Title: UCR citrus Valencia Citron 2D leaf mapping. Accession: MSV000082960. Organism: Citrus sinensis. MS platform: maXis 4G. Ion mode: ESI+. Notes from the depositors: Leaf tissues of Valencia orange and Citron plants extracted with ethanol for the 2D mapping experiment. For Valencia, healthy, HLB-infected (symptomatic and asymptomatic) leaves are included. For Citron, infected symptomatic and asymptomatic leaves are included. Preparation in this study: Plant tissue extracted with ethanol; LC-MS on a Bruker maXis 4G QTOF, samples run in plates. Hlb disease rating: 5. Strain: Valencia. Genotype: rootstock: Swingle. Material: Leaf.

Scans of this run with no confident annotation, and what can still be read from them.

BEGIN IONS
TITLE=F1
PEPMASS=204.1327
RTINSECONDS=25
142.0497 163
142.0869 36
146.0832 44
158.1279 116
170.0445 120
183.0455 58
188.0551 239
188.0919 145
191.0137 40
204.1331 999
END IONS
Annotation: Best ion formula, uncertain: C8H18N3O3+. The call may need more than this one scan.

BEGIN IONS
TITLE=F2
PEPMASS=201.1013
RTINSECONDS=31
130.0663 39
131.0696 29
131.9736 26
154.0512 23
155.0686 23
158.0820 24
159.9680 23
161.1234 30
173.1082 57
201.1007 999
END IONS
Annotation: Best ion formula, uncertain: C12H13N2O+.

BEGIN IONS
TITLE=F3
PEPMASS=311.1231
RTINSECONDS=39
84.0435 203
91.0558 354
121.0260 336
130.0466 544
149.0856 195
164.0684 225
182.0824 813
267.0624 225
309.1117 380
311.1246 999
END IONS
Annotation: Precursor loses C5H7NO3 to 182.0824.

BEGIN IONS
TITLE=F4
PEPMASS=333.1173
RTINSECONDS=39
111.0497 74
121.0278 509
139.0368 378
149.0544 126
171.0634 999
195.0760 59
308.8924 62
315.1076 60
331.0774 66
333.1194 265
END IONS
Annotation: Precursor loses C6H10O5 to 171.0634. Ranked ion formulas (unconfirmed): C15H17N4O5+ (score 0.46, explains 63%).

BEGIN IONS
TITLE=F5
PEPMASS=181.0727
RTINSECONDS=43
97.9664 52
113.9658 52
118.0607 52
119.0732 80
134.0585 101
135.0668 999 C6H7N4+ (CH2O2 lost)
141.9585 154
142.1425 48
158.0710 296
159.9685 280
END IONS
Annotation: Best ion formula, uncertain: C7H9N4O2+. The call may need more than this one scan. Estimated probability 0.61.
Chance of each structure for C7H8N4O2 [M+H]+: Theophylline, Cn1c(=O)c2[nH]cnc2n(C)c1=O, p=0.47; something else, p=0.53

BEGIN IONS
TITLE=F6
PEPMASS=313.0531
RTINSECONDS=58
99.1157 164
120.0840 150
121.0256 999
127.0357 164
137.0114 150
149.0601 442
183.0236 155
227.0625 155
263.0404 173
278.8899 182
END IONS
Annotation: Small ions: 99.1157 C7H15+.

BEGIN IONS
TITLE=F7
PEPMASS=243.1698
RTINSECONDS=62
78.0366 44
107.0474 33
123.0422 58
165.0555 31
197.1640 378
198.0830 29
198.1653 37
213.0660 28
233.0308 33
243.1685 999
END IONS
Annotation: Precursor loses CH2O2 to 197.1640. Ranked ion formulas (unconfirmed): C12H23N2O3+ (score 0.44, explains 31%).

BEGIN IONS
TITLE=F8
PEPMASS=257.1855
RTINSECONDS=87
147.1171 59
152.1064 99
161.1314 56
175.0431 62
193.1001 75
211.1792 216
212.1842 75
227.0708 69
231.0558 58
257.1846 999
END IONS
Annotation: Precursor loses CH2O2 to 211.1792. Small ions: 161.1314 C12H17+.

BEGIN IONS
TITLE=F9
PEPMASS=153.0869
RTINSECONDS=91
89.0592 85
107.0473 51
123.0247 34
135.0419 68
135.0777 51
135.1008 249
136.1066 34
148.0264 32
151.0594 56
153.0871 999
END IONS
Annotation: Small ions: 89.0592 C4H9O2+. Often a marker: 89.0592 (polyethylene glycol unit); isomers are possible.

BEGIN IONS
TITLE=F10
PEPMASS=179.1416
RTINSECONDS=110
81.0670 207
93.0695 204 C7H9+ (C5H10O lost)
118.0358 111
119.0834 266 C9H11+ (C3H8O lost)
121.0994 777 C9H13+ (C3H6O lost)
135.1197 126
151.0673 104
161.1302 999 C12H17+ (H2O lost)
162.1337 137
179.1402 359 precursor
END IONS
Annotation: C12H19O+; most likely C12H18O as [M+H]+. No structure assigned. Estimated probability 0.90.
Chance of each structure for C12H18O [M+H]+: Bicyclo[4.3.0]nonan-2-one, 8-isopropylidene-, CC(C)=C1CC2CCCC(=O)C2C1, p=0.12; 4,8a-dimethyl-2,3,4,4a,5,8-hexahydronaphthalen-1-one, CC1CCC(=O)C2(C)CC=CCC12, p=0.09; 4-(4,6-dimethylcyclohex-3-en-1-yl)but-3-en-2-one, CC(=O)C=CC1CC=C(C)CC1C, p=0.07; 3,5,5-trimethyl-4-propan-2-ylidenecyclohex-2-en-1-one, CC1=CC(=O)CC(C)(C)C1=C(C)C, p=0.04; something else, p=0.68

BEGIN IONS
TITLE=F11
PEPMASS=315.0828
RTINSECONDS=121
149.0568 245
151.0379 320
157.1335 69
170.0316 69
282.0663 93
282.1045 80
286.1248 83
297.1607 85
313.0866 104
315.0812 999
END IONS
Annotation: Small ions: 157.1335 C8H17N2O+.

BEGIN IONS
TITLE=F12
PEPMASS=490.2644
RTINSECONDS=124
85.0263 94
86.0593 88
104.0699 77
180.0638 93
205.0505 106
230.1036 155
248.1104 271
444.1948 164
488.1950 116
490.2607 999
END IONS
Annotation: Small ions: 104.0699 C4H10NO2+, 86.0593 C4H8NO+.

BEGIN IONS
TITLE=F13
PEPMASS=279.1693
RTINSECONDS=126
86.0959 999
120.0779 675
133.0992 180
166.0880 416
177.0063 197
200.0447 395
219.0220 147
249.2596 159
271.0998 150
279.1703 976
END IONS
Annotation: C15H23N2O3+; most likely C15H22N2O3 as [M+H]+. No structure assigned.

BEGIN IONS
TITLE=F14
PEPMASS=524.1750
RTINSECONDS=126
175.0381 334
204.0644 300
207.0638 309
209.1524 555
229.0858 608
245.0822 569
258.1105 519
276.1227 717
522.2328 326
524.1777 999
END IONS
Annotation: No annotation.

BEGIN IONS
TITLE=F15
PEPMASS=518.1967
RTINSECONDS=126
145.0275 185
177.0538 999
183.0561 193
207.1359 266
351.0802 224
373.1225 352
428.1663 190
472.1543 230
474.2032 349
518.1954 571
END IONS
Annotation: Precursor loses CO2 to 474.2032, C2H6O to 472.1543.

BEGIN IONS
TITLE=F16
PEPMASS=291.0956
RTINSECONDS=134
130.0644 559 C9H8N+
159.0910 540 C10H11N2+
170.0604 228
184.0733 149 C12H10NO+
185.0707 312 C11H9N2O+
188.0707 376 C11H10NO2+
227.0802 219 C13H11N2O2+ (CH2O2 + H2O lost)
245.0901 999 C13H13N2O3+ (CH2O2 lost)
273.0828 283 C14H13N2O4+ (H2O lost)
291.0973 540 precursor
END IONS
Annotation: [M+H]+ of C14H14N2O5; best candidate, uncertain: Malonyltryptophan, O=C(O)CC(=O)NC(Cc1c[nH]c2ccccc12)C(=O)O. Class: Carboxylic acids and derivatives. Estimated probability 0.65.
Chance of each structure for C14H14N2O5 [M+H]+: Malonyltryptophan, O=C(O)CC(=O)NC(Cc1c[nH]c2ccccc12)C(=O)O, p=0.65; something else, p=0.35

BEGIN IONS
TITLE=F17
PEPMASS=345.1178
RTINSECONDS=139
137.0571 117
140.0504 60
165.0543 176 C9H9O3+
181.0478 231 C9H9O4+
183.0642 999 C9H11O4+
184.0633 102
185.1658 152
213.1599 81
327.0964 64
343.0958 79
END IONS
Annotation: C15H21O9+; most likely C15H20O9 as [M+H]+. No structure assigned. A better scan would help confirm this. Estimated probability 0.76.

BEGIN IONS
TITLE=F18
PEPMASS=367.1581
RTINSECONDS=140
85.0289 101 C4H5O2+
99.0807 539 C6H11O+
139.0251 108
173.1161 899 C9H17O3+
191.1268 999 C9H19O4+
203.0677 614 C12H11O3+
207.0637 179
221.0776 148 C12H13O4+
233.0709 116
365.1323 103
END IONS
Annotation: Best ion formula, uncertain: C15H27O10+. Estimated probability 0.60.

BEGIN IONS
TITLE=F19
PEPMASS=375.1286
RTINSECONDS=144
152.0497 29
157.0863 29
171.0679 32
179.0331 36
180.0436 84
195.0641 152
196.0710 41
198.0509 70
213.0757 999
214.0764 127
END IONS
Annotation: Precursor loses C6H10O5 to 213.0757, C6H12O6 to 195.0641. Ranked ion formulas (unconfirmed): C15H24N2O7P+ (score 0.15, explains 88%).

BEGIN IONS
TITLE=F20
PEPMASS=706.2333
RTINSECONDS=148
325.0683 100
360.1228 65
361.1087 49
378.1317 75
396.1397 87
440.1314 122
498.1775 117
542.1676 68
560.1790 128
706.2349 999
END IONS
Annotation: Precursor loses C6H10O4 to 560.1790.

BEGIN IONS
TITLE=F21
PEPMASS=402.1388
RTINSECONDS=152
116.0508 37
134.0589 999 C8H8NO+
141.0199 44
208.0911 39
220.0939 37
221.0779 49 C12H13O4+
223.0943 68 C12H15O4+
226.1056 336 C11H16NO4+
227.1077 48
402.1396 662 precursor
END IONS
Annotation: Best ion formula, uncertain: C17H24NO10+. Estimated probability 0.60.

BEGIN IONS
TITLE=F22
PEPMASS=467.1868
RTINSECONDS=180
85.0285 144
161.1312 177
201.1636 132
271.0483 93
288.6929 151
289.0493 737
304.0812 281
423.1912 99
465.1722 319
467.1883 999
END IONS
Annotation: Small ions: 161.1312 C12H17+, 85.0285 C4H5O2+.

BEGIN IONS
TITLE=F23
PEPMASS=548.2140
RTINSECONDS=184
103.0374 42 C4H7O3+
105.0334 261 C7H5O+
131.0838 40 C10H11+
201.1630 42 C15H21+
203.1814 45
224.1062 999 C15H14NO+
225.1082 141
242.1165 585 C15H16NO2+
243.1223 91
548.2114 97 precursor
END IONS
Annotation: Best ion formula, uncertain: C27H34NO11+. A better scan would help confirm this. Estimated probability 0.64.

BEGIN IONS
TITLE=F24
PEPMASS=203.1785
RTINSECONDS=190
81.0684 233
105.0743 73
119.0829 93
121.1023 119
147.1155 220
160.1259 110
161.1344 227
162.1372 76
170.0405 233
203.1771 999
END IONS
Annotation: Composition C15H23+; not identified further. May be an in-source fragment.

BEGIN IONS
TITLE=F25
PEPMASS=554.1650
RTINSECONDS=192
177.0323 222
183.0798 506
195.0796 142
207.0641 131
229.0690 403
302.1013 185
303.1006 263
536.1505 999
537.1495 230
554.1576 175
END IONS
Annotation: Precursor loses H2O to 536.1505. Ranked ion formulas (unconfirmed): C25H32NO11S+ (score 0.26, explains 91%).

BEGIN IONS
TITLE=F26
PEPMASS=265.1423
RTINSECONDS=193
158.0678 284
165.0930 214
193.0829 393 C11H13O3+ (C4H8O lost)
198.1021 409
214.0972 274
229.1210 999 C15H17O2+ (2 H2O lost)
230.1274 348
234.1092 243
247.1334 939
265.1393 418 precursor
END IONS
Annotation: C15H21O4+; most likely C15H20O4 as [M+H]+. No structure assigned. Estimated probability 0.78.

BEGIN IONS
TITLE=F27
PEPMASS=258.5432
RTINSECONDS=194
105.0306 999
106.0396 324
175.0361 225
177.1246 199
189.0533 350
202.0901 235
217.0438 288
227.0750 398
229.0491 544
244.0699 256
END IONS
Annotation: No annotation.

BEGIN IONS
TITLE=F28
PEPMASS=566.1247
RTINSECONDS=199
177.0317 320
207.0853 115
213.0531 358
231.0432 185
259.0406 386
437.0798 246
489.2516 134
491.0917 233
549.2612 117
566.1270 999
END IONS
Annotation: Precursor loses C2H5NO2 to 491.0917, C5H7NO3 to 437.0798.

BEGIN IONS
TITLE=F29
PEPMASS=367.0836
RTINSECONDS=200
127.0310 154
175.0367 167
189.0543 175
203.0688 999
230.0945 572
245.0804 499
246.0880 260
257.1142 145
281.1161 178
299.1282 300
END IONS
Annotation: Ranked ion formulas (unconfirmed): C18H15N4O3S+ (score 0.10, explains 83%).

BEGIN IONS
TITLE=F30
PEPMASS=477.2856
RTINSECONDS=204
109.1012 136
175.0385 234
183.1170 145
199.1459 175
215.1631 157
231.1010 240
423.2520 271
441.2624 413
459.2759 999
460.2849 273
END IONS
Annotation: Precursor loses H2O to 459.2759, 2 H2O to 441.2624, 3 H2O to 423.2520. Small ions: 109.1012 C8H13+. Ranked ion formulas (unconfirmed): C25H41N4O3S+ (score 0.10, explains 84%).

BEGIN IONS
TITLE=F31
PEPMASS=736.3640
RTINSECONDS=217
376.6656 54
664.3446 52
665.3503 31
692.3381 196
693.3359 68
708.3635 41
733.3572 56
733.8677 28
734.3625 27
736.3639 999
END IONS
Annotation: C35H51N7NaO9+; most likely C35H51N7O9 as [M+Na]+. No structure assigned.

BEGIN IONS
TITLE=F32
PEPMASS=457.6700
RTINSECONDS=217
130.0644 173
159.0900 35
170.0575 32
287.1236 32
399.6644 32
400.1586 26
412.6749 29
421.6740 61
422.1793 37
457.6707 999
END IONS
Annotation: Small ions: 130.0644 C9H8N+. Often a marker: 130.0644 (indole methylene); isomers are possible.

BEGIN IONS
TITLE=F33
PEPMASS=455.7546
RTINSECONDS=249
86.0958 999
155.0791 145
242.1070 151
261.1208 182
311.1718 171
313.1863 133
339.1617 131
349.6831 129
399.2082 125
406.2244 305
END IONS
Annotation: Small ions: 86.0958 C5H12N+. Often a marker: 86.0958 (leucine or isoleucine immonium); isomers are possible.

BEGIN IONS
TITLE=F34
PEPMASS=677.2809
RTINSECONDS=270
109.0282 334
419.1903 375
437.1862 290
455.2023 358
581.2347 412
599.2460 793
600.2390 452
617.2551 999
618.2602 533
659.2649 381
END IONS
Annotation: Precursor loses C2H4O2 to 617.2551.
